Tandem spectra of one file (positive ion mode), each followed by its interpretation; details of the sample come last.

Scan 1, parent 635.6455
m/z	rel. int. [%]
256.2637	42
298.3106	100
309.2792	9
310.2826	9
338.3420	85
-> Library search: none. Tentative formulas, best first: C41H83N2O2+ (85% of fragment height). If right, neutral C41H82N2O2, [M+H]+. Assuming C41H83N2O2+: assigned ions: 338.3420 C22H44NO+, 309.2792 C20H37O2+, 298.3106 C19H40NO+, 256.2637 C16H34NO+. Observed at 365 s.

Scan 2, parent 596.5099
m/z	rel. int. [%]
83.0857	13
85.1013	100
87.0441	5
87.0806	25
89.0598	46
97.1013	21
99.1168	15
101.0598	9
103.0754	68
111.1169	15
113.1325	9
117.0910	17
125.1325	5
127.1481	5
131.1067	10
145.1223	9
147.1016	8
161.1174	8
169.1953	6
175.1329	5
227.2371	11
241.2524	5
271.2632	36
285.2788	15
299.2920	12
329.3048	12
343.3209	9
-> [M+NH4]+ of C32H66O8; a weak lead is CCCCCCCCCCCCCCCOCC(C)OCC(C)OCC(C)OCCOCCOCCOCCO or something close to it. Class: Organooxygen compounds. Observed at 364 s.
Annotated peaks: 285.2788: C18H37O2+; 271.2632: C17H35O2+; 241.2524: C16H33O+; 227.2371: C15H31O+; 175.1329: C9H19O3+; 169.1953: C12H25+; 161.1174: C8H17O3+; 147.1016: C7H15O3+; 145.1223: C8H17O2+; 131.1067: C7H15O2+; 127.1481: C9H19+; 125.1325: C9H17+; 117.0910: C6H13O2+; 113.1325: C8H17+; 111.1169: C8H15+; 103.0754: C5H11O2+; 101.0598: C5H9O2+; 99.1168: C7H15+; 97.1013: C7H13+; 87.0806: C5H11O+; 87.0441: C4H7O2+; 85.1013: C6H13+; 83.0857: C6H11+

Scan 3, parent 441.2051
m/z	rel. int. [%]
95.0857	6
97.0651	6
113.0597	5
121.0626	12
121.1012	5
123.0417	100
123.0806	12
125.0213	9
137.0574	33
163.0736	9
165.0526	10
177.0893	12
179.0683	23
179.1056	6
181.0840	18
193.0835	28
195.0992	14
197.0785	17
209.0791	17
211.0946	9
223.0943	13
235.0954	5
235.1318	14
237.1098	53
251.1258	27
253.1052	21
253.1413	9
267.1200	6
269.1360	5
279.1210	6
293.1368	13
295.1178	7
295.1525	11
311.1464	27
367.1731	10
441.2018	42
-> Probably not a sample metabolite as such: magnesium adduct ion, MgC17H34N2O8Na+. Observed at 362 s.

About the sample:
Organism or sample type: Marinobacter
Instrument: Q Exactive
Preparation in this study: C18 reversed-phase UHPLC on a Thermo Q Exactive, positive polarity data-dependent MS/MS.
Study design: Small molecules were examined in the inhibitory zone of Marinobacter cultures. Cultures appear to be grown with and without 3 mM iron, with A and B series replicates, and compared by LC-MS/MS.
Study: Bacterial inhibitory zone exp 20190118
MassIVE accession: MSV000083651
